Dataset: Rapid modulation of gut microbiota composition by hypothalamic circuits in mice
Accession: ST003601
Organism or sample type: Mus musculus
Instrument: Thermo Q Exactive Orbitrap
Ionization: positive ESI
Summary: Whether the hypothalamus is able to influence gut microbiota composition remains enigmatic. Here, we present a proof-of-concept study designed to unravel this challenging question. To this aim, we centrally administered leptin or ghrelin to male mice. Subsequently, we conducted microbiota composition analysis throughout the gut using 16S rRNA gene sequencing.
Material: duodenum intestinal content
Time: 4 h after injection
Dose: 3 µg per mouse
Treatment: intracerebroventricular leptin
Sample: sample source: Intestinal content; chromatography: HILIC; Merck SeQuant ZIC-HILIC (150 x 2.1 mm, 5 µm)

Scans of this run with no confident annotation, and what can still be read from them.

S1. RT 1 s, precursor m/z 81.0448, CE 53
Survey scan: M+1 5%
[54.0342,100.00%][C3H4N+ (HCN lost)] [81.0448,53.52%][precursor] [53.9979,47.90%]
[52.9110,2.45%]
Result: Ion C4H5N2+, likely [M+H]+ of C4H4N2; structure open.
Possible structures for C4H4N2 [M+H]+ (probability): 0.41 Pyrimidine, c1cncnc1; 0.25 Pyrazine, c1cnccn1; 0.10 Pyridazine, c1ccnnc1; 0.24 none of these

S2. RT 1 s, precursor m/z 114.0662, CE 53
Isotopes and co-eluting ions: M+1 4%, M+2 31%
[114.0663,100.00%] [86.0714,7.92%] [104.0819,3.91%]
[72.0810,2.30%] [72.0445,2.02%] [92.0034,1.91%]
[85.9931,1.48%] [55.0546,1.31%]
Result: Composition C4H8N3O+; not identified further.

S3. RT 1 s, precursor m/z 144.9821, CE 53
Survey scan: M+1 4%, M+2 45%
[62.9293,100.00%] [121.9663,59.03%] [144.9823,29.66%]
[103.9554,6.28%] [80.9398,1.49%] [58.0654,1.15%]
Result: Reads as inorganic or metal-containing ion.

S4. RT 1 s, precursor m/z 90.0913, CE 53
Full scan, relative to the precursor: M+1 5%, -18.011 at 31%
[72.0809,100.00%][C4H10N+ (H2O lost)] [90.0914,57.08%][precursor] [70.0653,9.61%]
[57.0576,3.36%] [56.0498,2.75%]
Result: [M+H]+ of C4H11NO, probably Dimethylethanolamine, CN(C)CCO. Class: Organonitrogen compounds.
Possible structures for C4H11NO [M+H]+ (probability): 0.77 Dimethylethanolamine, CN(C)CCO; 0.23 none of these

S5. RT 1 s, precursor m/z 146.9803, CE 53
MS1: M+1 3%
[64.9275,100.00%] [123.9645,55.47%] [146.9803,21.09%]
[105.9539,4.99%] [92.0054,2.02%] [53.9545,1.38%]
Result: Reads as inorganic or metal-containing ion.

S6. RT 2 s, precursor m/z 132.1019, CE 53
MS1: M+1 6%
[86.0964,100.00%][C5H12N+ (CH2O2 lost)] [69.0702,9.97%][C5H9+ (CH5NO2 lost)] [60.9748,8.04%]
[63.8950,7.67%]
Result: Ion C6H14NO2+, likely [M+H]+ of C6H13NO2; structure open. Class: Carboxylic acids and derivatives.
Possible structures for C6H13NO2 [M+H]+ (probability): 0.34 Leucine, CC(C)CC(N)C(=O)O; 0.12 Isoleucine, CCC(C)C(N)C(=O)O; 0.08 Norleucine, CCCCC(N)C(=O)O; 0.46 none of these

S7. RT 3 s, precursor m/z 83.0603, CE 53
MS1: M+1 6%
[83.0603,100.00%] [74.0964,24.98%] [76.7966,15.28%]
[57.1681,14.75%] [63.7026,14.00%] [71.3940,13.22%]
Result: Composition C4H7N2+; not identified further. A better scan would help confirm this.

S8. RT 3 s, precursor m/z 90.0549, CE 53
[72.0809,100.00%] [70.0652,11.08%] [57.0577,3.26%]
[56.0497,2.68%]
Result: Composition C3H8NO2+; not identified further. Much of the strong signal is not assigned to this ion. The spectrum may be mixed.

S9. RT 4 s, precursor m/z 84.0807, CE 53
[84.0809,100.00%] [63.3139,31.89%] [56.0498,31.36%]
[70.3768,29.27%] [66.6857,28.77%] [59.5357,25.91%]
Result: Composition C5H10N+; not identified further. A better scan would help confirm this. The spectrum may be mixed.

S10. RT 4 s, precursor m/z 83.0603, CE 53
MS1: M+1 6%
[56.0498,100.00%][C3H6N+ (HCN lost)] [67.6116,41.24%] [53.6939,36.74%]
Result: Composition C4H7N2+; not identified further. A better scan would help confirm this.
Possible structures for C4H6N2 [M+H]+ (probability): 0.24 Fomepizole, Cc1cn[nH]c1; 0.04 2-(aziridin-1-yl)acetonitrile, N#CCN1CC1; 0.03 4-methylimidazole, Cc1cnc[nH]1; 0.03 2-aminobut-3-enenitrile, C=CC(N)C#N; 0.66 none of these

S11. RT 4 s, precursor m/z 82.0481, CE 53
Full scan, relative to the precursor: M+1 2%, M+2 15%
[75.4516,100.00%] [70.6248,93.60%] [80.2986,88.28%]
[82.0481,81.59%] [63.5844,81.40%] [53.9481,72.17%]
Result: Composition C4H5N2+; not identified further. What was isolated is the M+1 isotope of that ion.

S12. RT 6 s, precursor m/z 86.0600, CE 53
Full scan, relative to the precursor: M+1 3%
[86.0601,100.00%][precursor] [58.0655,27.91%][C3H8N+ (CO lost)] [69.0338,3.87%][C4H5O+ (NH3 lost)]
Result: Ion C4H8NO+, likely [M+H]+ of C4H7NO; structure open.
Possible structures for C4H7NO [M+H]+ (probability): 0.17 2-Pyrrolidinone, OC1=NCCC1; 0.07 Methacrylamide, C=C(C)C(N)=O; 0.05 3-ethylaziridin-2-one, CCC1NC1=O; 0.04 3-iminobutan-2-one, CC(=N)C(C)=O; 0.67 none of these

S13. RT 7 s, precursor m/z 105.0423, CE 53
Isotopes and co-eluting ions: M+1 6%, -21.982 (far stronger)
[64.0160,100.00%][C2H3NNa+ (C2H3N lost)] [60.0810,26.83%] [52.9831,26.32%]
[65.0613,24.00%]
Result: Ion formula probably C4H6N2Na+.

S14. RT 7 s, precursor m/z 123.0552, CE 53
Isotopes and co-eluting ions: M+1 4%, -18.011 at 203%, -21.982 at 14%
[123.0553,100.00%][precursor] [80.0495,42.90%][C5H6N+ (HNCO lost)] [95.0605,24.94%][C5H7N2+ (CO lost)]
[96.0444,15.56%][C5H6NO+ (HCN lost)] [90.0377,10.83%]
Result: Tentatively Nicotinamide, NC(=O)c1cccnc1 or a related isomer (C6H6N2O, [M+H]+).
Possible structures for C6H6N2O [M+H]+ (probability): 0.44 Nicotinamide, NC(=O)c1cccnc1; 0.04 Isonicotinamide, NC(=O)c1ccncc1; 0.52 none of these

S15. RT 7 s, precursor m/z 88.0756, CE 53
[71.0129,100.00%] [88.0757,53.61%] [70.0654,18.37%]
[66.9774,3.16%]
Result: Ion C4H10NO+, likely [M+H]+ of C4H9NO; structure open. Much of the strong signal is not assigned to this ion. The spectrum may be mixed.

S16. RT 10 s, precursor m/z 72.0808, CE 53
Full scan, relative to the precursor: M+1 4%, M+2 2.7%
[72.0809,100.00%][precursor] [57.0577,34.52%] [56.0499,11.65%][C3H6N+ (CH4 lost)]
[70.0653,9.27%] [55.0547,2.97%][C4H7+ (NH3 lost)] [66.6890,2.11%]
[51.4413,2.10%]
Result: Composition C4H10N+; not identified further. Possibly formed in the source.

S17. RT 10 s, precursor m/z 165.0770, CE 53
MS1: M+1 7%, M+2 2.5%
[165.0773,100.00%][precursor] [124.0507,9.44%][C5H6N3O+ (C2H3N lost)] [77.0915,8.58%]
[69.0449,8.44%][C3H5N2+ (C4H4N2O lost)] [81.0448,8.18%][C4H5N2+ (C3H4N2O lost)] [124.1006,4.76%]
[116.9468,4.72%]
Result: Ion formula probably C7H9N4O+.

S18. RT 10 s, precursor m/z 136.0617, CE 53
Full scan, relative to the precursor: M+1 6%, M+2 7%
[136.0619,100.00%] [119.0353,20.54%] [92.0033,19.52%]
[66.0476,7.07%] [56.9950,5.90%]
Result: Composition C5H6N5+; not identified further.

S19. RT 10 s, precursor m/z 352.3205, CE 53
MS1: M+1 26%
[352.3210,100.00%][precursor] [72.0809,84.81%][C4H10N+] [67.0544,23.46%][C5H7+]
[81.0700,22.27%][C6H9+] [90.0915,19.20%][C4H12NO+] [70.0653,12.41%][C4H8N+]
[55.0545,9.09%][C4H7+] [132.1333,8.11%] [205.1924,8.06%]
[238.9752,7.94%]
Result: Tentatively 2-(dimethylamino)ethyl (9Z,12Z)-octadeca-9,12-dienoate, CCCCCC=CCC=CCCCCCCCC(=O)OCCN(C)C or a related isomer (C22H41NO2, [M+H]+). Class: Fatty Acyls.
Possible structures for C22H41NO2 [M+H]+ (probability): 0.54 2-(dimethylamino)ethyl (9Z,12Z)-octadeca-9,12-dienoate, CCCCCC=CCC=CCCCCCCCC(=O)OCCN(C)C; 0.05 N-(1-hydroxybutan-2-yl)octadeca-9,12-dienamide, CCCCCC=CCC=CCCCCCCCC(=O)NC(CC)CO; 0.41 none of these

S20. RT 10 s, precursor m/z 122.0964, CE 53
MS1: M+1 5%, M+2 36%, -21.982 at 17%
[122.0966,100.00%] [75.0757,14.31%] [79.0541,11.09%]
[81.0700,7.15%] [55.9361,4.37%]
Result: Composition C8H12N+; not identified further.

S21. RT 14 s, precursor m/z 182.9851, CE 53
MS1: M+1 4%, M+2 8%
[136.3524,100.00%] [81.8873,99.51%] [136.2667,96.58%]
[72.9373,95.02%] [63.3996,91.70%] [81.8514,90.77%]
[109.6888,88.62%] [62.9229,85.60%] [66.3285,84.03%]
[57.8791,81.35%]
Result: Reads as inorganic or metal-containing ion. A better scan would help confirm this.

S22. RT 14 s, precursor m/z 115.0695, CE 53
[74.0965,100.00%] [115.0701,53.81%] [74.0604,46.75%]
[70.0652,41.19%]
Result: Ion formula probably C4H8N3O+. What was isolated is the M+1 isotope of that ion.

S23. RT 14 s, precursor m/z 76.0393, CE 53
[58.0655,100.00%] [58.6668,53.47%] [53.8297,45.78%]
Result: Composition C2H6NO2+; not identified further. A better scan would help confirm this. Much of the strong signal is not assigned to this ion.

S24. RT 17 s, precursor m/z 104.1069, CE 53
[58.0655,100.00%][C3H8N+ (C2H6O lost)] [104.1070,69.09%][precursor] [60.0811,23.46%][C3H10N+ (C2H4O lost)]
[92.0041,5.70%] [60.9938,3.83%] [70.9763,3.59%]
Result: Tentatively Choline, C[N+](C)(C)CCO or a related isomer (C5H14NO, [M]+). The spectrum may be mixed.
Possible structures for C5H14NO [M]+ (probability): 0.46 Choline, C[N+](C)(C)CCO; 0.54 none of these

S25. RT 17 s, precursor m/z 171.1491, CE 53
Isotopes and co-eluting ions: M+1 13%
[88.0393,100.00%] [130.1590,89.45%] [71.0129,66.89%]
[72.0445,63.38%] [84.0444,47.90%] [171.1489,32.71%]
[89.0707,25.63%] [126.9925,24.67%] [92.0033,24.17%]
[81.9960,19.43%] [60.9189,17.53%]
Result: Composition C9H19N2O+; not identified further. A better scan would help confirm this. Much of the strong signal is not assigned to this ion.

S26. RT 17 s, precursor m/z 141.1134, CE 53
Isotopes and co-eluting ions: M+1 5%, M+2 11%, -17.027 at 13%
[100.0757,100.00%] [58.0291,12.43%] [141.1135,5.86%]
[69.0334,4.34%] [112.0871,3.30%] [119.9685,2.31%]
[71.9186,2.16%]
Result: Ion formula probably C6H13N4+.

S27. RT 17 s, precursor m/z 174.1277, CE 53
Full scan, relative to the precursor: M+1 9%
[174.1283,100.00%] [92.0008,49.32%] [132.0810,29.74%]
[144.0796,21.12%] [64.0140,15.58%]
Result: Composition C12H16N+; not identified further.

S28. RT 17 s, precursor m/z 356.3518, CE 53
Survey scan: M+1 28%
[356.3524,100.00%][precursor] [72.0809,57.47%][C4H10N+] [92.0050,26.42%]
[90.0912,23.67%][C4H12NO+] [92.0000,19.01%] [132.0733,14.69%]
[131.0481,14.64%] [60.0074,9.86%][CH2NO2+]
Result: Composition C22H46NO2+; not identified further. A better scan would help confirm this.

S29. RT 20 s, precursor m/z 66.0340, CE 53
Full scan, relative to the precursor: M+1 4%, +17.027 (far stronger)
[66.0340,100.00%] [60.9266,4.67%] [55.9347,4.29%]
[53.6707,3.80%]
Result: Ion formula probably C4H4N+. Another ion of the same compound would help confirm this.
